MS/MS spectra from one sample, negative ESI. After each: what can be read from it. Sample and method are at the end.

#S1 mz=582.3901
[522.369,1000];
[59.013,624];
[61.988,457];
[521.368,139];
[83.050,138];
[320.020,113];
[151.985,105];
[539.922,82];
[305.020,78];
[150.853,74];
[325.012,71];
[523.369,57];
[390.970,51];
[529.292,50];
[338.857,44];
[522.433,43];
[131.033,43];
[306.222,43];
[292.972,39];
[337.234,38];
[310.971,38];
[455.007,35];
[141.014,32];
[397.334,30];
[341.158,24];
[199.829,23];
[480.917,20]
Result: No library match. Formula candidates: C28H56NO11- (score 0.14, explains 70%). Mass differences fit C2H4O2 to 522.369. Fragments with one fitting formula: 59.013 C2H3O2-. Eluted at 12.0 min. CE 20.

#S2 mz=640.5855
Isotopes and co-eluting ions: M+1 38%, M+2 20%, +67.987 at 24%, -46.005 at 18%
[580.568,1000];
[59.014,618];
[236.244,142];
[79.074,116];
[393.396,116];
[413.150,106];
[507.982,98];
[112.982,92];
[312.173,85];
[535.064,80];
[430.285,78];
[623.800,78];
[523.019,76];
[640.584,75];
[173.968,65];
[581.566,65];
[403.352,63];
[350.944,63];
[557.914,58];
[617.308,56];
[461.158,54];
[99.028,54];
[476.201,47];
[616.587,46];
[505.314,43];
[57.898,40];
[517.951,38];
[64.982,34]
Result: Tentative composition C39H78NO5-. Eluted at 11.9 min. CE 20.
Peak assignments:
- 59.014 = C2H3O2-
- 580.568 = C37H74NO3- loss of C2H4O2
- 640.584 = C39H78NO5- precursor

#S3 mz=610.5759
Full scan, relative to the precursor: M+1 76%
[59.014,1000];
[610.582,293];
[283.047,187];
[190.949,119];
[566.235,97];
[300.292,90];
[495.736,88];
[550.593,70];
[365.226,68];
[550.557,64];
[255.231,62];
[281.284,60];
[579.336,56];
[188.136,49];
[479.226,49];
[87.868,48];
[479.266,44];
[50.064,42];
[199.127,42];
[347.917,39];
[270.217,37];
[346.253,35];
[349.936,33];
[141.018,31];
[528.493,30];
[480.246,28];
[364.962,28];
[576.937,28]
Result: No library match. Formula candidates: C38H76NO4- (score 0.44, explains 43%). Fragments with one fitting formula: 59.014 C2H3O2-. Eluted at 11.9 min. CE 20.

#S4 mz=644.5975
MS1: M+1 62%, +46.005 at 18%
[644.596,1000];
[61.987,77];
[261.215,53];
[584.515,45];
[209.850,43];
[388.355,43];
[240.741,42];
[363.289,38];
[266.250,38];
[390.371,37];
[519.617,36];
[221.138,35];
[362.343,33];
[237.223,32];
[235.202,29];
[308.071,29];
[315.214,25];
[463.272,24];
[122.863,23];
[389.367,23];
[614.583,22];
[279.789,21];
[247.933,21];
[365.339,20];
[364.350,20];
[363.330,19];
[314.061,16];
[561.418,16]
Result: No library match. No formula scored well. Mass differences fit CH2O to 614.583. Eluted at 12.0 min. CE 20.

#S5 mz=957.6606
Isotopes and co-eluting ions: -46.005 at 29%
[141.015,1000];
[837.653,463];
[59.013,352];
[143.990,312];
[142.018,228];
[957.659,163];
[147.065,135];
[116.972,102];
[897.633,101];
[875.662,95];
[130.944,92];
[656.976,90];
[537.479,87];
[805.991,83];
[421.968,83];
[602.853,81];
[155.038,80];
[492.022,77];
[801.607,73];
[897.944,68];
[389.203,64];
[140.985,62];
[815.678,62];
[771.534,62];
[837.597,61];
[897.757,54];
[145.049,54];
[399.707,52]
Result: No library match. No formula scored well. Mass differences fit C2H4O2 to 897.633. Fragments with one fitting formula: 59.013 C2H3O2-. Eluted at 12.0 min. CE 20.

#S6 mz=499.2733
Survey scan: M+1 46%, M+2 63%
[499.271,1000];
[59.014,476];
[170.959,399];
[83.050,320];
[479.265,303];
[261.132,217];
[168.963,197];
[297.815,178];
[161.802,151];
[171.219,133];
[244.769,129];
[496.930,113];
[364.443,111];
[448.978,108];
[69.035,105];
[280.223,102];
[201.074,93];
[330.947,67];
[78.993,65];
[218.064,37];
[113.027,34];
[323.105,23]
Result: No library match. No formula scored well. Mass differences fit HF to 479.265. Fragments with one fitting formula: 59.014 C2H3O2-. Eluted at 11.8 min. CE 20.

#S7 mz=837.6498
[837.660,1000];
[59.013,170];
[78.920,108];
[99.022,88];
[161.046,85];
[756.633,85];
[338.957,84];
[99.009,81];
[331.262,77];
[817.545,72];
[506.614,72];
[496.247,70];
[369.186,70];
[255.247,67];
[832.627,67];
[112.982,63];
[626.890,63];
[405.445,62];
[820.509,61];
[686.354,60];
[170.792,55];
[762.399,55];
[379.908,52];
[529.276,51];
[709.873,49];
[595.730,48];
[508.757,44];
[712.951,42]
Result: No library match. No formula scored well. Fragments with one fitting formula: 59.013 C2H3O2-. Eluted at 11.7 min. CE 20.

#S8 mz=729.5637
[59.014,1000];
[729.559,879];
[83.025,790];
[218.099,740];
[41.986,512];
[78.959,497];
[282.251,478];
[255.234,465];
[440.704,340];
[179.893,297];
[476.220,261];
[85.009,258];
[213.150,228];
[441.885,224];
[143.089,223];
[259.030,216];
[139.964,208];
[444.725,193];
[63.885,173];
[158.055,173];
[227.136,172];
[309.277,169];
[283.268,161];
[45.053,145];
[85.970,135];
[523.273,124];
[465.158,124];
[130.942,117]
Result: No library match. No formula scored well. Fragments with one fitting formula: 83.025 C3H3N2O-, 59.014 C2H3O2-. The spectrum may be mixed. Eluted at 12.0 min. CE 20.

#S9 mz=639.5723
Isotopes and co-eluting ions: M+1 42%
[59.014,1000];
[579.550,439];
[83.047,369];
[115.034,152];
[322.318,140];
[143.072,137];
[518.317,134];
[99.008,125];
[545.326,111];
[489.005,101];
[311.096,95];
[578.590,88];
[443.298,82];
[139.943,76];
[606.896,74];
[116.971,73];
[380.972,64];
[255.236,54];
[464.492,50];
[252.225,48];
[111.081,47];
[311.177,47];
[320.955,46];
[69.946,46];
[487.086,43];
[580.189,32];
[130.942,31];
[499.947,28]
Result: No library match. No formula scored well. Mass differences fit C2H4O2 to 579.550. Fragments with one fitting formula: 59.014 C2H3O2-. Eluted at 11.8 min. CE 20.

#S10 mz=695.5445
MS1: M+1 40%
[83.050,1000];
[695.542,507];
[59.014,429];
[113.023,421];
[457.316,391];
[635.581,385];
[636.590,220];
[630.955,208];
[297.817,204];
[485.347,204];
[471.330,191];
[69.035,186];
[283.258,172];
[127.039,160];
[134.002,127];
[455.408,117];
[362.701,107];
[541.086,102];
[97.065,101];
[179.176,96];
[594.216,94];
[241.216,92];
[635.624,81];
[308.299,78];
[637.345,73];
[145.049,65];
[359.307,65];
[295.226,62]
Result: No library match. Formula candidates: C41H75O8- (score 0.67, explains 61%). Top candidate: [M-H]- of C41H76O8. If C41H75O8-: peaks explained: 485.347 C27H49O7-, 471.330 C26H47O7-, 457.316 C25H45O7-, 455.408 C28H55O4-, 295.226 C18H31O3-, 241.216 C15H29O2-, 145.049 C6H9O4-, 127.039 C6H7O3-, 113.023 C5H5O3-, 97.065 C6H9O-, 83.050 C5H7O-, 69.035 C4H5O-, 59.014 C2H3O2-. Eluted at 11.9 min. CE 20.

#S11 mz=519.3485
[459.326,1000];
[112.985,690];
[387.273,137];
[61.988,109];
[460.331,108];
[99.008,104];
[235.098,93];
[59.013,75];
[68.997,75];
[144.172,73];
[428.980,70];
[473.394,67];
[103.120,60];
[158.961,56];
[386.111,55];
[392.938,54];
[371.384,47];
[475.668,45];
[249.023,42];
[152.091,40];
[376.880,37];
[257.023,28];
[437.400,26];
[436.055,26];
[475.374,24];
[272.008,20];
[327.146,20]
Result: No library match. No formula scored well. Mass differences fit C2H4O2 to 459.326. Fragments with one fitting formula: 59.013 C2H3O2-. The spectrum may be mixed. Eluted at 11.8 min. CE 20.

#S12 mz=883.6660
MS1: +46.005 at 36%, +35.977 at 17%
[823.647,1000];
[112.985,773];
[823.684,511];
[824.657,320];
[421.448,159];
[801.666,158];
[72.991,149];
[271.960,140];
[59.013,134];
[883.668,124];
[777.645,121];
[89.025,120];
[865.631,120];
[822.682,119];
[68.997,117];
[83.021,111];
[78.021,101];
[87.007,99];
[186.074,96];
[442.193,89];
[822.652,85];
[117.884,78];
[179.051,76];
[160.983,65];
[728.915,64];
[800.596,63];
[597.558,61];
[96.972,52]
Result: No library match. No formula scored well. Mass differences fit C2H4O2 to 823.647. Fragments with one fitting formula: 87.007 C3H3O3-, 59.013 C2H3O2-. Eluted at 12.0 min. CE 20.

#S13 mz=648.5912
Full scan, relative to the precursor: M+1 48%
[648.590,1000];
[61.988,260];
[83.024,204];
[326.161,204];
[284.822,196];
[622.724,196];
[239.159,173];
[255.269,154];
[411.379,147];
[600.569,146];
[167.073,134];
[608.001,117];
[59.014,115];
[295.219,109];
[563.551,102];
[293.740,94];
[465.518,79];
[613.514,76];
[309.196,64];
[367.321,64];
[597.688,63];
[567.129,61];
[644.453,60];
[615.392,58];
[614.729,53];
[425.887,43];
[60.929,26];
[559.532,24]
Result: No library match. No formula scored well. Fragments with one fitting formula: 83.024 C3H3N2O-, 59.014 C2H3O2-. Eluted at 11.9 min. CE 20.

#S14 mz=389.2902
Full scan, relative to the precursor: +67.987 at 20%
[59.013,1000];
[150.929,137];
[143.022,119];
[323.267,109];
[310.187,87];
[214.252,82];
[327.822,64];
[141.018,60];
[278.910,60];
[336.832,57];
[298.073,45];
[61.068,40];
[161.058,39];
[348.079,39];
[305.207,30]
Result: Tentative composition C21H41O6-. Eluted at 11.9 min. CE 20.
Peak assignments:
- 59.013 = C2H3O2-
- 141.018 = C6H5O4-

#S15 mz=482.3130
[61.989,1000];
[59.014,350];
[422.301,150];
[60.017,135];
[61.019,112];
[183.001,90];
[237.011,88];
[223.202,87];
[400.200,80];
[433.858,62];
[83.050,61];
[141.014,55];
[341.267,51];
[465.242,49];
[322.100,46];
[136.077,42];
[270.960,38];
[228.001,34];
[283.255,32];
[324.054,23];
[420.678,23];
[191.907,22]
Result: Tentative composition C26H44NO7-. Eluted at 11.8 min. CE 20.
Peak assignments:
- 59.014 = C2H3O2-
- 83.050 = C5H7O-
- 136.077 = C8H10NO-
- 341.267 = C20H37O4- loss of C6H7NO3

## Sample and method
Study organism: Mesocricetus auratus
Instrument: Agilent 6545 QTOF
Preparation in this study: Right brain hemisphere snap-frozen, lipids extracted at CEMBIO; reversed-phase UHPLC (Poroshell 120 EC-C18) with Agilent 6545 QTOF-MS, positive and negative ESI, iterative MS/MS.
Sample metadata: chromatography: Reversed phase; Agilent InfinityLab Poroshell 120 EC-C18 (100 x 3mm,2.7um); material: Brain
Title: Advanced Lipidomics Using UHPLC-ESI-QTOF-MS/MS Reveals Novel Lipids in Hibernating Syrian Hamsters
